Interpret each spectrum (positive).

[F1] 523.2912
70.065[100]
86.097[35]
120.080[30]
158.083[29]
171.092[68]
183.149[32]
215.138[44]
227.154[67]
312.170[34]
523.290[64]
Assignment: Low-mass fragments fit 86.097 C5H12N+, 70.065 C4H8N+. Retention 388 s.

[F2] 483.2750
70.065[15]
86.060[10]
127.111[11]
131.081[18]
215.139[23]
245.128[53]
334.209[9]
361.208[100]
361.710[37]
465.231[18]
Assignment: Low-mass fragments fit 86.060 C4H8NO+, 70.065 C4H8N+. Retention 278 s.

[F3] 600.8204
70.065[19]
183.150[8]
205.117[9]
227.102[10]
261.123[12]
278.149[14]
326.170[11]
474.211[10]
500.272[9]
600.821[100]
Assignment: Low-mass fragments fit 70.065 C4H8N+. Retention 231 s.

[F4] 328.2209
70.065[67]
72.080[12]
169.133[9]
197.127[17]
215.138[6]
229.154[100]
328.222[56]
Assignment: [M+H]+ of C16H29N3O4; a weak lead is Diprotin B, CC(C)CC(NC(=O)C1CCCN1C(=O)C(N)C(C)C)C(=O)O or something close to it. Likely class: Carboxylic acids and derivatives. Estimated probability 0.52. Retention 161 s.
Peak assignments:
328.222 = C16H30N3O4+ (precursor)
229.154 = C11H21N2O3+ (C5H9NO lost)
215.138 = C10H19N2O3+
197.127 = C10H17N2O2+
169.133 = C9H17N2O+
72.080 = C4H10N+
70.065 = C4H8N+
Possible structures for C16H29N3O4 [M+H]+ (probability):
0.30 Diprotin B, CC(C)CC(NC(=O)C1CCCN1C(=O)C(N)C(C)C)C(=O)O
0.11 CCC(C)C(NC(=O)C1CCCN1C(=O)C(N)C(C)C)C(=O)O
0.59 something else

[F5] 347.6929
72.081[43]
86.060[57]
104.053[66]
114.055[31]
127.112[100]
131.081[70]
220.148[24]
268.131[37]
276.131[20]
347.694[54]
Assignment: Low-mass fragments fit 86.060 C4H8NO+, 72.081 C4H10N+. Retention 316 s.

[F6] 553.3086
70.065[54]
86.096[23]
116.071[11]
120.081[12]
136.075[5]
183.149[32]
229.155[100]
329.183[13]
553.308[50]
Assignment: Low-mass fragments fit 116.071 C5H10NO2+, 86.096 C5H12N+, 70.065 C4H8N+. Retention 399 s.

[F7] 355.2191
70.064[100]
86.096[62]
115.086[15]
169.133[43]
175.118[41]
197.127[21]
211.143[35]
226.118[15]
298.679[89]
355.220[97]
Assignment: Low-mass fragments fit 115.086 C5H11N2O+, 86.096 C5H12N+, 70.064 C4H8N+. Retention 180 s.

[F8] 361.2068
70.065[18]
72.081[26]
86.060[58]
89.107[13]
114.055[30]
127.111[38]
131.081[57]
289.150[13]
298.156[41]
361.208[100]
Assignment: Best ion formula, uncertain: C15H29N4O6+. The call may need more than this one scan. Estimated probability 0.63. Retention 269 s.
Peak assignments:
361.208 = C15H29N4O6+ (precursor)
289.150 = C11H21N4O5+ (C4H8O lost)
131.081 = C5H11N2O2+
127.111 = C8H15O+
114.055 = C5H8NO2+
89.107 = C4H13N2+
86.060 = C4H8NO+
72.081 = C4H10N+
70.065 = C4H8N+
Possible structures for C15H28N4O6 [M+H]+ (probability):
0.10 Lys-Val-Asp, CC(C)C(NC(=O)C(N)CCCCN)C(=O)NC(CC(=O)O)C(=O)O
0.90 something else

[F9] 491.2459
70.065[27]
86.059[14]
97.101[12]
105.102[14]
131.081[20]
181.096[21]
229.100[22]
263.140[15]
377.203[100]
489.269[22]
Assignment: Low-mass fragments fit 105.102 C4H13N2O+, 97.101 C7H13+, 86.059 C4H8NO+, 70.065 C4H8N+. Retention 186 s.

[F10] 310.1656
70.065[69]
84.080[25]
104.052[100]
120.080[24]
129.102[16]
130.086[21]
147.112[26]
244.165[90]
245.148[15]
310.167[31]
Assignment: Low-mass fragments fit 84.080 C5H10N+, 70.065 C4H8N+. Retention 214 s.

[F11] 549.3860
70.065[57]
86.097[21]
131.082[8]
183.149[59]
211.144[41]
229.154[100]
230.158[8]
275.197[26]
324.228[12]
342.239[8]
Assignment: Low-mass fragments fit 86.097 C5H12N+, 70.065 C4H8N+. Retention 349 s.

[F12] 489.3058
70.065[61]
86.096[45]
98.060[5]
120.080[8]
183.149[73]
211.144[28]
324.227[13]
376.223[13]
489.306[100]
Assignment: Ion C26H41N4O5+, likely [M+H]+ of C26H40N4O5; structure open. Estimated probability 0.85. Retention 343 s.
Peak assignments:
489.306 = C26H41N4O5+ (precursor)
324.227 = C17H30N3O3+
211.144 = C11H19N2O2+
120.080 = C8H10N+
98.060 = C5H8NO+
86.096 = C5H12N+
70.065 = C4H8N+
Possible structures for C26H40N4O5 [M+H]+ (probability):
0.05 CCC(C)C(NC(=O)C(NC(=O)C1CCCN1C(=O)C(N)Cc1ccccc1)C(C)CC)C(=O)O (in silico)
0.05 CCC(C)C(NC(=O)C1CCCN1C(=O)C(N)Cc1ccccc1)C(=O)NC(CC(C)C)C(=O)O (in silico)
0.90 something else

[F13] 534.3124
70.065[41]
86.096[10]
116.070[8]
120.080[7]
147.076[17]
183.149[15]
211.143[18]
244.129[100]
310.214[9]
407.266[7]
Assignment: Low-mass fragments fit 116.070 C5H10NO2+, 86.096 C5H12N+, 70.065 C4H8N+. Retention 403 s.

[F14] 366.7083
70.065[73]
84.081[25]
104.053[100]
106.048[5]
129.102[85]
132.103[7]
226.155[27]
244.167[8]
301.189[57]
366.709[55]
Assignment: Low-mass fragments fit 106.048 C3H8NO3+, 84.081 C5H10N+, 70.065 C4H8N+. Retention 314 s.

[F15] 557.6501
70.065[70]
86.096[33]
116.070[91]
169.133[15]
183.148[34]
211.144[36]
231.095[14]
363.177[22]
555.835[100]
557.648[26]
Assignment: Low-mass fragments fit 116.070 C5H10NO2+, 86.096 C5H12N+, 70.065 C4H8N+. Retention 339 s.

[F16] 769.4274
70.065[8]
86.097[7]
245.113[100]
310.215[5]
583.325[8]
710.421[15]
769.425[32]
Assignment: Low-mass fragments fit 86.097 C5H12N+, 70.065 C4H8N+. Retention 490 s.

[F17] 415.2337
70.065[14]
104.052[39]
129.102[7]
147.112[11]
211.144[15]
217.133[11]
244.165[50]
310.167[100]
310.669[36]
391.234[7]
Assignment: Low-mass fragments fit 70.065 C4H8N+. Retention 222 s.

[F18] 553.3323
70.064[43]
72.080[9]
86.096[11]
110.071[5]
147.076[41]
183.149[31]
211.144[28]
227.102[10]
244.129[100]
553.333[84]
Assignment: [M+H]+ of C26H44N6O7; a weak lead is CC(C)CC(N)C(=O)N1CCCC1C(=O)NC(C(=O)N1CCCC1C(=O)NC(CCC(N)=O)C(=O)O)C(C)C or something close to it. Estimated probability 0.54. Retention 172 s.
Peak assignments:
553.333 = C26H45N6O7+ (precursor)
244.129 = C10H18N3O4+
211.144 = C11H19N2O2+
147.076 = C5H11N2O3+
110.071 = C5H8N3+
86.096 = C5H12N+
72.080 = C4H10N+
70.064 = C4H8N+
Possible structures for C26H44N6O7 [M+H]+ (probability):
0.54 CC(C)CC(N)C(=O)N1CCCC1C(=O)NC(C(=O)N1CCCC1C(=O)NC(CCC(N)=O)C(=O)O)C(C)C
0.46 something else

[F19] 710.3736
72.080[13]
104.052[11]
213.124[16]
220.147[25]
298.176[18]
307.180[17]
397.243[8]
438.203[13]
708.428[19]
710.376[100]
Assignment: Best ion formula, uncertain: C29H56N7O11S+. A better scan would help confirm this. Estimated probability 0.69. Retention 263 s.
Peak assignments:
710.376 = C29H56N7O11S+ (precursor)
220.147 = C9H22N3OS+
213.124 = C10H17N2O3+
104.052 = C4H10NS+
72.080 = C4H10N+

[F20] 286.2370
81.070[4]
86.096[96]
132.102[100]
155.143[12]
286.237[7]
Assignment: [M+H]+ of C16H31NO3; a weak lead is 2-(decanoylamino)hexanoic acid, CCCCCCCCCC(=O)NC(CCCC)C(=O)O or something close to it. Likely class: Carboxylic acids and derivatives. Estimated probability 0.51. Retention 678 s.
Peak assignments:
286.237 = C16H32NO3+ (precursor)
155.143 = C10H19O+
132.102 = C6H14NO2+
86.096 = C5H12N+
81.070 = C6H9+
Possible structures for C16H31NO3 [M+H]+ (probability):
0.30 Leu-C10:0, CCCCCCCCCC(=O)NC(CC(C)C)C(=O)O
0.04 2-(decanoylamino)hexanoic acid, CCCCCCCCCC(=O)NC(CCCC)C(=O)O
0.03 2-(decanoylamino)-3-methylpentanoic acid, CCCCCCCCCC(=O)NC(C(=O)O)C(C)CC (in silico)
0.63 something else

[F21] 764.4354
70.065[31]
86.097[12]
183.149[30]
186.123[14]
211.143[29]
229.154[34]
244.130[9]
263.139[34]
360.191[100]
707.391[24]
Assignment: Low-mass fragments fit 86.097 C5H12N+, 70.065 C4H8N+. Retention 435 s.

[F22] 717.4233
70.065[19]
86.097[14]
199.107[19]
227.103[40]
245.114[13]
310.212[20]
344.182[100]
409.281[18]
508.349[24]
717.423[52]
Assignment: Low-mass fragments fit 86.097 C5H12N+, 70.065 C4H8N+. Retention 467 s.

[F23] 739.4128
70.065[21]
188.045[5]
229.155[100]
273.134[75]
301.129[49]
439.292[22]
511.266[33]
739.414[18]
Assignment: Ion C37H55N8O8+, likely [M+H]+ of C37H54N8O8; structure open. Likely class: Carboxylic acids and derivatives. Estimated probability 0.82. Retention 528 s.
Peak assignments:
739.414 = C37H55N8O8+ (precursor)
229.155 = C11H21N2O3+
188.045 = C9H6N3O2+
70.065 = C4H8N+

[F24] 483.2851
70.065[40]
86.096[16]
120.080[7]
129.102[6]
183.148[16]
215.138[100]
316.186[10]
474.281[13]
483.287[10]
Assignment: Low-mass fragments fit 86.096 C5H12N+, 70.065 C4H8N+. Retention 239 s.

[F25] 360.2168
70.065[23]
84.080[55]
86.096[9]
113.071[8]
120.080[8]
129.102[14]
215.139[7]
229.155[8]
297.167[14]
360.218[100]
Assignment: Low-mass fragments fit 86.096 C5H12N+, 84.080 C5H10N+, 70.065 C4H8N+. Retention 257 s.

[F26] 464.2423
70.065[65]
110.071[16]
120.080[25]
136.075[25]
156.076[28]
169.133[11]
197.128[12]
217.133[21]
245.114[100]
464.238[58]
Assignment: Low-mass fragments fit 70.065 C4H8N+. Retention 298 s.

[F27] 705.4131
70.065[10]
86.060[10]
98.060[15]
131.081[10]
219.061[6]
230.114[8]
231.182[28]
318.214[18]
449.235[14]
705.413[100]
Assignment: Low-mass fragments fit 86.060 C4H8NO+, 70.065 C4H8N+. Retention 281 s.

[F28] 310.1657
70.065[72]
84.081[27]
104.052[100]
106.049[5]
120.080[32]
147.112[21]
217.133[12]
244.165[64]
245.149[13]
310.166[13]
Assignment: Low-mass fragments fit 106.049 C3H8NO3+, 84.081 C5H10N+, 70.065 C4H8N+. Retention 78 s.

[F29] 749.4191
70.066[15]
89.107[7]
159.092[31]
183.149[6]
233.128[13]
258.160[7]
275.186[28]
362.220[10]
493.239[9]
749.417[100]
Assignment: Low-mass fragments fit 89.107 C4H13N2+, 70.066 C4H8N+. Retention 381 s.

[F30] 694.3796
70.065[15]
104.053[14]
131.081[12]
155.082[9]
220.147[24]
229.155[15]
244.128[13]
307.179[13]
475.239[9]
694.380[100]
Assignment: Best ion formula, uncertain: C29H56N7O10S+. Estimated probability 0.56. Retention 318 s.
Peak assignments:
694.380 = C29H56N7O10S+ (precursor)
229.155 = C11H21N2O3+
220.147 = C9H22N3OS+
155.082 = C7H11N2O2+
131.081 = C5H11N2O2+
104.053 = C4H10NS+
70.065 = C4H8N+

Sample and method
Organism or sample type: Burkholderia multivorans
Instrument: impact II
Treatment: untreated control
Time: 24 h
Medium: LB
Extract: solid-phase extraction
Strain: CF1
Data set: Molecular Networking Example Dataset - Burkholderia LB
Tags: Burkholderia, ornibactin
